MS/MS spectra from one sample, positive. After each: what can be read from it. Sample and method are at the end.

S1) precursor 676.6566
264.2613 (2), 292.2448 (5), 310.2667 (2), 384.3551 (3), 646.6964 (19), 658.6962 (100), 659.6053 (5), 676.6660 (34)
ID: Composition C44H86NO3+; not identified further. This scan alone may not settle the call. Some main peaks are unassigned, so the spectrum may be mixed. tR 66.3 min.

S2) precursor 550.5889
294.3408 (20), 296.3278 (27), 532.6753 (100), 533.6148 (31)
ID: Composition C37H76NO+; not identified further. This scan alone may not settle the call. tR 66.4 min.

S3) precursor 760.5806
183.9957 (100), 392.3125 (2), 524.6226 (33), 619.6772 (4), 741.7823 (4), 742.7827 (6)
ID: Composition C42H83NO8P+; not identified further. This scan alone may not settle the call. tR 66.5 min.

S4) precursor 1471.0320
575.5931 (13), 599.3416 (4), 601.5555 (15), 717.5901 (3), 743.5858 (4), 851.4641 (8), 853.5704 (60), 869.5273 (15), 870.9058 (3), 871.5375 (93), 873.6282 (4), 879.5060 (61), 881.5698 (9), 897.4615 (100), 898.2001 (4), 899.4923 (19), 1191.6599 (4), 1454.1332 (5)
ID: Best ion formula, uncertain: C81H150NO17P2+. Some main peaks are unassigned, so the spectrum may be mixed. tR 66.6 min.

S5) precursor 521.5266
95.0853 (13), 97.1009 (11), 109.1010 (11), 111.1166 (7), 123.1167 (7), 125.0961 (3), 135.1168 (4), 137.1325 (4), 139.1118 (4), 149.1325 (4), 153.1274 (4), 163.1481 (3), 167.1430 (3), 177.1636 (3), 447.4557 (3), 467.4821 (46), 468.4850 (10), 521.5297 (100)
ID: Small ions: 153.1274 C10H17O+, 139.1118 C9H15O+, 137.1325 C10H17+, 123.1167 C9H15+, 111.1166 C8H15+, 109.1010 C8H13+, 97.1009 C7H13+, 95.0853 C7H11+. Ranked ion formulas (unconfirmed): C35H69O2+, score 0.87. tR 66.7 min.

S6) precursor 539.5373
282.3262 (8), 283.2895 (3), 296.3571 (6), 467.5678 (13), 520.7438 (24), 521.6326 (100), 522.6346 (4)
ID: Best ion formula, uncertain: C35H71O3+. This ion alone may not settle the call. tR 66.7 min.

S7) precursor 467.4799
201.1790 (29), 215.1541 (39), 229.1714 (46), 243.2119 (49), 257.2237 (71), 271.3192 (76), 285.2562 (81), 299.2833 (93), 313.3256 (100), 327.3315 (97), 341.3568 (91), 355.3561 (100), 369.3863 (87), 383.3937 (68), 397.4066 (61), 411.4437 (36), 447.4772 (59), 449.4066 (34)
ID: Best ion formula, uncertain: C31H63O2+. This scan alone may not settle the call. Some main peaks are unassigned, so the spectrum may be mixed. tR 66.8 min.

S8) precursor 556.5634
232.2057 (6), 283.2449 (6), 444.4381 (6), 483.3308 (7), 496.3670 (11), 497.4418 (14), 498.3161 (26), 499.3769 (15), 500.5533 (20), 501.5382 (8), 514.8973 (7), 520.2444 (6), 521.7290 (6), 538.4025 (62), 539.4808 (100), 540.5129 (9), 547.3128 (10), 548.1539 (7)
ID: Best ion formula, uncertain: C35H74NO3+. tR 66.8 min.

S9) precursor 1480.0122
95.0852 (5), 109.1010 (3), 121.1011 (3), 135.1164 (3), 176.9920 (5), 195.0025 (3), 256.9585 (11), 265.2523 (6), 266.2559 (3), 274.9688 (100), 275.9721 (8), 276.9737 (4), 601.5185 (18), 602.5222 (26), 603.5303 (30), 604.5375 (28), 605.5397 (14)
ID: Best ion formula, uncertain: C81H148NaO17P2+. The selected precursor is its M+2 isotope peak. tR 66.8 min.

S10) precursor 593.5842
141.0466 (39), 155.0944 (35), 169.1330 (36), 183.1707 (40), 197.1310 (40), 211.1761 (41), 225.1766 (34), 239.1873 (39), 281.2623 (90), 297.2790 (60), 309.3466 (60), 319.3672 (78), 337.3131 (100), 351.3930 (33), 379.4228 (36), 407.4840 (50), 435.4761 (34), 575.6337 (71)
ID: Best ion formula, uncertain: C39H77O3+. This scan alone may not settle the call. Some main peaks are unassigned, so the spectrum may be mixed. tR 66.9 min.

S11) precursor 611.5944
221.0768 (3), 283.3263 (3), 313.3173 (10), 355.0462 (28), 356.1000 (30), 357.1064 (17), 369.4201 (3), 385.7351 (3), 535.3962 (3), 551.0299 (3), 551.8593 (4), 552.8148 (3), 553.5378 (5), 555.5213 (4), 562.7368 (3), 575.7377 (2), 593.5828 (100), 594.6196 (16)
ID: Best ion formula, uncertain: C39H79O4+. tR 66.9 min.

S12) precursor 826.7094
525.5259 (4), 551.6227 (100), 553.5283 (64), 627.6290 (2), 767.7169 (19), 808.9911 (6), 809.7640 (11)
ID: Composition C49H96NO8+; not identified further. This scan alone may not settle the call. tR 66.9 min.

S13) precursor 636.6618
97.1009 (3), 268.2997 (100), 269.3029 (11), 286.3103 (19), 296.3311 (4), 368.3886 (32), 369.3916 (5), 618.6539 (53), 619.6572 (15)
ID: Losses from the precursor: H2O to 618.6539. [M+H]+ of C42H85NO2; a weak lead is N-[(2S,3R)-3-hydroxyoctadecan-2-yl]tetracosanamide, CCCCCCCCCCCCCCCCCCCCCCCC(=O)NC(C)C(O)CCCCCCCCCCCCCCC or something close to it. Confidence 0.52. tR 66.9 min.
Ranked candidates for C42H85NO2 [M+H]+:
  N-[(2S,3R)-3-hydroxyoctadecan-2-yl]tetracosanamide, CCCCCCCCCCCCCCCCCCCCCCCC(=O)NC(C)C(O)CCCCCCCCCCCCCCC (52%)
  N-(1-hydroxyoctadecan-2-yl)tetracosanamide, CCCCCCCCCCCCCCCCCCCCCCCC(=O)NC(CO)CCCCCCCCCCCCCCCC (5%)
  something else (43%)

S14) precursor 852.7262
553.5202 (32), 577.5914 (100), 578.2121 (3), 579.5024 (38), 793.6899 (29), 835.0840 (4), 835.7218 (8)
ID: Best ion formula, uncertain: C51H98NO8+. tR 67.0 min.

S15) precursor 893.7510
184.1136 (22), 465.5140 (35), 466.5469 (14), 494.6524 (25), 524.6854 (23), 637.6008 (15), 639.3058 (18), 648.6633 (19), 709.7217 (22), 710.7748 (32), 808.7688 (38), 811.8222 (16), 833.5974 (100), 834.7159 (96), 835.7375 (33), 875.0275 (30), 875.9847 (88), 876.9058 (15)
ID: Best ion formula, uncertain: C53H101N2O8+. This ion alone may not settle the call. tR 67.0 min.

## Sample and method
Species: Homo sapiens
Mass spectrometer: LTQ Orbitrap Velos
Time: 7 hours
Material: Calu-3 2B4 cells
Method: lipidomics, positive mode
Treatment: icMERS-CoV infection
Data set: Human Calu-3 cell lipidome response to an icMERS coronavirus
